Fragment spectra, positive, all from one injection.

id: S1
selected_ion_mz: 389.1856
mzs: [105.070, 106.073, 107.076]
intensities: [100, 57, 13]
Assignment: Small ions: 105.070 C8H9+. Candidate ion formulas, none certain: C24H25N2O3+, score 0.34. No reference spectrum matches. Retention 6.8 min.

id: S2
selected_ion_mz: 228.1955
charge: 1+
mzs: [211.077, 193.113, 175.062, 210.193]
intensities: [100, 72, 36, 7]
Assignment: Tentative composition C13H26NO2+. Much of the strong signal is not assigned to this ion. Retention 6.9 min.

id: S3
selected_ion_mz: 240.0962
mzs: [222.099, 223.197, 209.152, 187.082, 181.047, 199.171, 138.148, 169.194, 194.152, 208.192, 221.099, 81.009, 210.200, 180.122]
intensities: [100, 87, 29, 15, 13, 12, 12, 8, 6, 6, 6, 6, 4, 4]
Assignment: Tentative composition C13H17ClNO+. What was isolated is the M+2 isotope of that ion. Retention 7.5 min.

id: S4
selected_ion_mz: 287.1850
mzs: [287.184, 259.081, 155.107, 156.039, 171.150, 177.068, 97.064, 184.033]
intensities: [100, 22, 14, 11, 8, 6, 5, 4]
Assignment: Small ions: 171.150 C9H19N2O+, 155.107 C9H15O2+. No formula scored well. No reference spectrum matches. Retention 7.2 min.

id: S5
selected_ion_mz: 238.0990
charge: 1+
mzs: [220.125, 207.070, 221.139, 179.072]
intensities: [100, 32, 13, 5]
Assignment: Composition C13H17ClNO+; not identified further. A better scan would help confirm this. Much of the strong signal is not assigned to this ion. Retention 7.5 min.

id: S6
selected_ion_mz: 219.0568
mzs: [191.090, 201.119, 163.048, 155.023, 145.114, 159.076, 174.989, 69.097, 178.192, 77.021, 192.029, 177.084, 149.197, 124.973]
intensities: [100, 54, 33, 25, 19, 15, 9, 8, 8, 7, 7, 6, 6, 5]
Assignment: Composition C13H12ClO+; not identified further. A better scan would help confirm this. Much of the strong signal is not assigned to this ion. Retention 6.9 min.

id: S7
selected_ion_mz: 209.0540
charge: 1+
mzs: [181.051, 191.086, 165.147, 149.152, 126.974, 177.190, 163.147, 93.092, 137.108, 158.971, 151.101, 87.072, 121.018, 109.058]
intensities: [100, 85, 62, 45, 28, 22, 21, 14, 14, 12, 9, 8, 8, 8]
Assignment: No formula scored well. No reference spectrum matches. Retention 6.2 min.

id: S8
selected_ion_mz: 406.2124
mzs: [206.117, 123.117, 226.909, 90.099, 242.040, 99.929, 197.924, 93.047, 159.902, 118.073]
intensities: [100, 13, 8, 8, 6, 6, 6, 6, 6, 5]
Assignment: Small ions: 123.117 C9H15+. Candidate ion formulas, none certain: C22H33NO4P+, score 0.12. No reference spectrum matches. Retention 6.8 min.

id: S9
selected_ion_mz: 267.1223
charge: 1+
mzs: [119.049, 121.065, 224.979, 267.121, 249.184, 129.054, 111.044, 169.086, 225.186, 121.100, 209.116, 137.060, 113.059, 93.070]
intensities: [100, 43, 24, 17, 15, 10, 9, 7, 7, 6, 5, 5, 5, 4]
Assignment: Mass differences fit C6H10O4 to 121.065. Tentative composition C14H19O5+. Estimated probability 0.59. Retention 7.1 min.

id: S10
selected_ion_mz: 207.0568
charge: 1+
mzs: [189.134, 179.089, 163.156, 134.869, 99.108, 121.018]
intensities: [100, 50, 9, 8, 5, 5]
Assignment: Composition C12H12ClO+; not identified further. A better scan would help confirm this. Much of the strong signal is not assigned to this ion. Retention 7.0 min.

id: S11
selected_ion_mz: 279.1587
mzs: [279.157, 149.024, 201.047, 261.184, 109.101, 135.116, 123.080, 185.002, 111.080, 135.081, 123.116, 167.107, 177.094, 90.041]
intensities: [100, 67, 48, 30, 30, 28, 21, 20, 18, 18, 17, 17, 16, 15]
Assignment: Ion C16H23O4+, likely [M+H]+ of C16H22O4; structure open. Likely class: Benzene and substituted derivatives. Estimated probability 0.81. Retention 7.5 min.
Possible structures for C16H22O4 [M+H]+ (probability): Octyl hydrogen phthalate, CCCCCCCCOC(=O)c1ccccc1C(=O)O 0.06; Dibutyl phthalate, CCCCOC(=O)c1ccccc1C(=O)OCCCC 0.03; Diisobutyl phthalate, CC(C)COC(=O)c1ccccc1C(=O)OCC(C)C 0.03; other 0.88

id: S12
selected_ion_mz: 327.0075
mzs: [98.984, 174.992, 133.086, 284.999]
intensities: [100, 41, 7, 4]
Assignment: Tentative composition C9H19Cl3O4P+. Estimated probability 0.80. Retention 7.5 min.
Possible structures for C9H18Cl3O4P [M+H]+ (probability): Tris(2-chloropropyl) phosphate, CC(Cl)COP(=O)(OCC(C)Cl)OCC(C)Cl 0.38; Tris(1-chloro-2-propyl)phosphate, CC(CCl)OP(=O)(OC(C)CCl)OC(C)CCl 0.17; bis(1-chloropropan-2-yl) 2-chloropropyl phosphate, CC(Cl)COP(=O)(OC(C)CCl)OC(C)CCl 0.06; 1-chloropropan-2-yl bis(2-chloropropyl) phosphate, CC(Cl)COP(=O)(OCC(C)Cl)OC(C)CCl 0.04; Tris(3-chloropropyl) phosphate, O=P(OCCCCl)(OCCCCl)OCCCCl 0.04; other 0.31

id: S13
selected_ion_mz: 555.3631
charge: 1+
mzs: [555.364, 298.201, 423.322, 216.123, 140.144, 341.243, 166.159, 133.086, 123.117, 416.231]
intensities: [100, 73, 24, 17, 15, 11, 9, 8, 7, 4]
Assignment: Mass differences fit C5H8O4 to 423.322. Small ions: 166.159 C11H20N+, 140.144 C9H18N+, 133.086 C6H13O3+, 123.117 C9H15+. Candidate ion formulas, none certain: C29H51N2O8+, score 0.47. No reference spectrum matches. Retention 7.1 min.

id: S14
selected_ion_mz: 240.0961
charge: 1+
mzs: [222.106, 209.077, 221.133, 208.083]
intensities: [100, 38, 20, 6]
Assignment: Tentative composition C13H17ClNO+. What was isolated is the M+2 isotope of that ion. Retention 6.3 min.

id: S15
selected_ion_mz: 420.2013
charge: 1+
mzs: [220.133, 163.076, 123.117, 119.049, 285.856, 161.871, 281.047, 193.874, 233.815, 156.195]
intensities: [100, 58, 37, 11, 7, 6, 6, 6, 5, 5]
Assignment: Small ions: 123.117 C9H15+. Candidate ion formulas, none certain: C22H30NO7+, score 0.68. The first would be C22H26O7 as [M+NH4]+. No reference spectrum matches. Retention 7.7 min.

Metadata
Source: Papio anubis
Instrument: LTQ Orbitrap Velos (Thermo Scientific)
Study design: Study of how moderate maternal nutrient restriction causing intrauterine growth restriction affects fetal baboon cardiac tissue. Lipidomics of fetal heart tissue was done, with fetuses from control-fed or 70% diet-restricted mothers.
Preparation in this study: Lipid extraction from fetal left ventricle tissue; nanoACQUITY UPLC HSS T3 reverse-phase column, positive ESI, LTQ Orbitrap Velos, m/z 200-2000.
Material: fetal cardiac tissue
Study: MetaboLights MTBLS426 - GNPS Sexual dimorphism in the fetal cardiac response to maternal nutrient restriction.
Tags: Papio anubis
Accession: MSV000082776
